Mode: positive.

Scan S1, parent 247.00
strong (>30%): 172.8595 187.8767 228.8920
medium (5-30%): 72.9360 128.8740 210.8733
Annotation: Likely inorganic or metal-containing ion. (p = 0.80). tR 1.7 min.

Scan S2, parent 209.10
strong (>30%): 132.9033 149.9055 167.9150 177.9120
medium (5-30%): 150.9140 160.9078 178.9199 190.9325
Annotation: Likely inorganic or metal-containing ion. (p = 0.80). tR 1.7 min.

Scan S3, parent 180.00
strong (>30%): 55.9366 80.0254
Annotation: Likely inorganic or metal-containing ion. This scan alone may not settle the call. (p = 0.78). tR 1.7 min.

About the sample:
MS platform: ABI Sciex 5600 TripleTOF
Preparation in this study: Serum extracted with 4 volumes cold methanol with deuterated internal standards, dried, redissolved in 10% acetonitrile; reversed-phase UPLC BEH C18, ABI Sciex 5600 TripleTOF.
Run type: standard
Sample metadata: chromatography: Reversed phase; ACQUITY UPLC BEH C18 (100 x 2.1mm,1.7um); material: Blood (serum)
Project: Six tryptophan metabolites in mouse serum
